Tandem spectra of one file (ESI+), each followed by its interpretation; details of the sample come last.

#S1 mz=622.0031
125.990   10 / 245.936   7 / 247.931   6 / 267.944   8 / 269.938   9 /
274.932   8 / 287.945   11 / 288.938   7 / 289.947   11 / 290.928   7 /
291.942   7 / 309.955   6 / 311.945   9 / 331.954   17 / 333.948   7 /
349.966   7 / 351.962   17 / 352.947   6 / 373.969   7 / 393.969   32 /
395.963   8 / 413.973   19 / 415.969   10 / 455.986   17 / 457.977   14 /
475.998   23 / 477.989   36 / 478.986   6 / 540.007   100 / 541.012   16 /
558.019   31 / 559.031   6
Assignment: Likely inorganic or metal-containing ion. A better scan would help confirm this. Estimated probability 0.78. RT = 4.5 min

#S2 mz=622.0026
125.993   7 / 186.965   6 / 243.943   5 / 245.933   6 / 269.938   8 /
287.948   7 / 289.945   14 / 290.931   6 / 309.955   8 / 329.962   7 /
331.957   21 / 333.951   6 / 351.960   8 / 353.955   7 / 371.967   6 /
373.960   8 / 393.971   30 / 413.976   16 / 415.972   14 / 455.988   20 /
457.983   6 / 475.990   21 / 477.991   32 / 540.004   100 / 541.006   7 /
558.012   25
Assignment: Likely inorganic or metal-containing ion. A better scan would help confirm this. Estimated probability 0.77. RT = 1.1 min

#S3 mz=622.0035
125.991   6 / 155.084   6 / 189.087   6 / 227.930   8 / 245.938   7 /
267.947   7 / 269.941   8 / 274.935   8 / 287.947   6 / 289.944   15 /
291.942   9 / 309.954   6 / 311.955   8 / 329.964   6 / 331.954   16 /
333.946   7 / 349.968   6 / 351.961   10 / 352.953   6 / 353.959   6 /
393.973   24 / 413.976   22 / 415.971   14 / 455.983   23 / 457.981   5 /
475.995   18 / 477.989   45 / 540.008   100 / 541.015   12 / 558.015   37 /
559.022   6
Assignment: Likely inorganic or metal-containing ion. A better scan would help confirm this. Estimated probability 0.78. RT = 2.3 min

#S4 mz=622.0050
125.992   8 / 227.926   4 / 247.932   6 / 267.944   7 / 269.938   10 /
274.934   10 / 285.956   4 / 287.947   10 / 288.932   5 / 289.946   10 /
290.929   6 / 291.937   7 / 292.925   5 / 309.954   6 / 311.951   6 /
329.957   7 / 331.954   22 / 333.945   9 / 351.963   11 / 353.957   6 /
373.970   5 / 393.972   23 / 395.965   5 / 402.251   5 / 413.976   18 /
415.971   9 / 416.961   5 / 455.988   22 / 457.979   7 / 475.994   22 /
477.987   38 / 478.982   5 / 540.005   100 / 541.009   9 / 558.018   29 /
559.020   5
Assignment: Likely inorganic or metal-containing ion. A better scan would help confirm this. Estimated probability 0.78. RT = 10.3 min

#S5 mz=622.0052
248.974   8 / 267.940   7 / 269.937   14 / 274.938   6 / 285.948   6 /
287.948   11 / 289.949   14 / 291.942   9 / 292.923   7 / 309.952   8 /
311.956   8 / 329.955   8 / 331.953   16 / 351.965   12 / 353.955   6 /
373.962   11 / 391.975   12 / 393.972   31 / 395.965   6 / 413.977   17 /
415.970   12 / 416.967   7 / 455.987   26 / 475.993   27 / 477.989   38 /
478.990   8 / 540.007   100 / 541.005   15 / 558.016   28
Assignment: Likely inorganic or metal-containing ion. A better scan would help confirm this. Estimated probability 0.78. RT = 10.8 min

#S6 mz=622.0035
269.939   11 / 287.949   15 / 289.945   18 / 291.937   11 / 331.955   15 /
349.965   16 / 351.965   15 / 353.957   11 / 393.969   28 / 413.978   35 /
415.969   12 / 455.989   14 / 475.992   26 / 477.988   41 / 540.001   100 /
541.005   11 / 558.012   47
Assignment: Likely inorganic or metal-containing ion. A better scan would help confirm this. Estimated probability 0.78. RT = 9.0 min

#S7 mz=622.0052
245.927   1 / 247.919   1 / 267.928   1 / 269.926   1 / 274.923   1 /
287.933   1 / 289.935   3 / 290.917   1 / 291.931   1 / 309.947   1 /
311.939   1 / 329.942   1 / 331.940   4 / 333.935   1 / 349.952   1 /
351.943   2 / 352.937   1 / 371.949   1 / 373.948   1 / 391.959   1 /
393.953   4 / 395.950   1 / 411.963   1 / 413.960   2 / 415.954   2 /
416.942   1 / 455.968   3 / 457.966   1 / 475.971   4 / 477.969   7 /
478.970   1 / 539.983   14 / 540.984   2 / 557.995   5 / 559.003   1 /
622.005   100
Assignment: Likely inorganic or metal-containing ion. Estimated probability 0.80. RT = 14.0 min

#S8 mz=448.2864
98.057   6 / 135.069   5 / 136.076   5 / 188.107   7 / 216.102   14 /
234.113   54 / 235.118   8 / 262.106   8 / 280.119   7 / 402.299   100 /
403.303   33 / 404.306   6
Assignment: Ion formula probably C22H43NO6P+. Another ion of the same compound would help confirm this. RT = 6.7 min

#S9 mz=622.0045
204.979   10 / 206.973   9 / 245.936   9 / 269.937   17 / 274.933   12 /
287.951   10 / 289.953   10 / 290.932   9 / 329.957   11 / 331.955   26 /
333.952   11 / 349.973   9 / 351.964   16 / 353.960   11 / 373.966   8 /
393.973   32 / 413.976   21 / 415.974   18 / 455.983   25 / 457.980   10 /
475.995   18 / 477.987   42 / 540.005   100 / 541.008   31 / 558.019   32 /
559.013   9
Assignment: Likely inorganic or metal-containing ion. A better scan would help confirm this. Estimated probability 0.78. RT = 7.6 min

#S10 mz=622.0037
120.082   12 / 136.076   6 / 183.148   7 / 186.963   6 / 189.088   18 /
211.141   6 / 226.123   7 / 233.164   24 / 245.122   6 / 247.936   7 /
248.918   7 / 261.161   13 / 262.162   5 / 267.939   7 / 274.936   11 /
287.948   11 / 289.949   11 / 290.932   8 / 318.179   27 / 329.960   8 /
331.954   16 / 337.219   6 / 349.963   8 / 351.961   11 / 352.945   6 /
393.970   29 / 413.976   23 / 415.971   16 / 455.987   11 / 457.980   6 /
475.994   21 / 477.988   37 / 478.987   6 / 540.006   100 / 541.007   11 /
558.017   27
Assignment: Likely inorganic or metal-containing ion. A better scan would help confirm this. Estimated probability 0.78. RT = 3.8 min

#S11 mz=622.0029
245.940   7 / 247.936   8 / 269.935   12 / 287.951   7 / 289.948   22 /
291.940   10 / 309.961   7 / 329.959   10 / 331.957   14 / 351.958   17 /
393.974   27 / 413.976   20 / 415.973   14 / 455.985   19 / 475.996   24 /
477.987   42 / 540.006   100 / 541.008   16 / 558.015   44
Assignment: Likely inorganic or metal-containing ion. A better scan would help confirm this. Estimated probability 0.78. RT = 6.8 min

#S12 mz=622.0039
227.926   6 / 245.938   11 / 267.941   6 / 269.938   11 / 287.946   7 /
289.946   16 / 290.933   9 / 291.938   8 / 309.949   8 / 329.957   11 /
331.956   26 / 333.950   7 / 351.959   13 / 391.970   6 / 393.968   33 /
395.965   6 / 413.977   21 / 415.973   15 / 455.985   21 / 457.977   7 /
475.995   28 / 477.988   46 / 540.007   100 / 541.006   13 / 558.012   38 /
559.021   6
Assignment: Likely inorganic or metal-containing ion. A better scan would help confirm this. Estimated probability 0.78. RT = 9.5 min

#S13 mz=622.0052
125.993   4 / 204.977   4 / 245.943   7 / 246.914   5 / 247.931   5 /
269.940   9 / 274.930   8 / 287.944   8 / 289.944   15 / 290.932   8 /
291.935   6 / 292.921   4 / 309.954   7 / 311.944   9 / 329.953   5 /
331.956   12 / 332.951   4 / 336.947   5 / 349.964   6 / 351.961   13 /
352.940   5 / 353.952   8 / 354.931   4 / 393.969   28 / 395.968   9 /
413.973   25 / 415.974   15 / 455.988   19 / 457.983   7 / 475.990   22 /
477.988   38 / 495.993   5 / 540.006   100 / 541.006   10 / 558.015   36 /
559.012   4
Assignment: Likely inorganic or metal-containing ion. A better scan would help confirm this. Estimated probability 0.70. RT = 13.4 min

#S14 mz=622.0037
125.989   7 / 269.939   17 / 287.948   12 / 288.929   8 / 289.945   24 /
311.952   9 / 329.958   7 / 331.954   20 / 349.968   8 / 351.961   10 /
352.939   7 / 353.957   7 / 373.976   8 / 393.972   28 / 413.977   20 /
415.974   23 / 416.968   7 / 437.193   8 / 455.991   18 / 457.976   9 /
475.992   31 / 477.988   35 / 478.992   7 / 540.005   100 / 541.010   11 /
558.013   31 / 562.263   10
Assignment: Likely inorganic or metal-containing ion. A better scan would help confirm this. Estimated probability 0.78. RT = 6.3 min

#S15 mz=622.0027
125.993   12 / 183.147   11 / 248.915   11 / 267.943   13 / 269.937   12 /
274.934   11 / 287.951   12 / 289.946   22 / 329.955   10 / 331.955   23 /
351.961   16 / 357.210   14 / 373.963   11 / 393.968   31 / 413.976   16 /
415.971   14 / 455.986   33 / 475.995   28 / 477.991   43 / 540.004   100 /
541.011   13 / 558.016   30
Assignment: Likely inorganic or metal-containing ion. A better scan would help confirm this. Estimated probability 0.78. RT = 1.7 min

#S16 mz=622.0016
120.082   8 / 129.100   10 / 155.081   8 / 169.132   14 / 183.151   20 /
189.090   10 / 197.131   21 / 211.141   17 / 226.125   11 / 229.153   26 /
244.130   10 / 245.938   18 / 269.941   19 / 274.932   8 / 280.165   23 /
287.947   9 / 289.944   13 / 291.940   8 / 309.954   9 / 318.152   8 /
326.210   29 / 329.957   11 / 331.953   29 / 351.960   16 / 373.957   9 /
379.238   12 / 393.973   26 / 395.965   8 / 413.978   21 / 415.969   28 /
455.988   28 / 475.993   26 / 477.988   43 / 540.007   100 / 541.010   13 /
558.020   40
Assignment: Likely inorganic or metal-containing ion. A better scan would help confirm this. Estimated probability 0.78. RT = 3.2 min

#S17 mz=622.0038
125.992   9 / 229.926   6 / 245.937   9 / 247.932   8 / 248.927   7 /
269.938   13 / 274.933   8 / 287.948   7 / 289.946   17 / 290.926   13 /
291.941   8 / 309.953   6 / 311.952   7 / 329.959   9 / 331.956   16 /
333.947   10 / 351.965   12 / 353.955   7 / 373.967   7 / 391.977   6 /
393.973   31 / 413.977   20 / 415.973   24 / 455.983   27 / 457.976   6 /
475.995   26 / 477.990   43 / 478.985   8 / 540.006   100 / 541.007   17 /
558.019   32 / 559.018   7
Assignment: Likely inorganic or metal-containing ion. A better scan would help confirm this. Estimated probability 0.75. RT = 5.6 min

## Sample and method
Organisms in the study include: Xanthomonas retroflexus, Paenibacillus amylolyticus
MS platform: microTOF LC
Extract: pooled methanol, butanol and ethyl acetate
Medium: 50% tryptic soy agar
Time: 24 h
Data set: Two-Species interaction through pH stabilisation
Keywords: Metabolomics, Bacteria
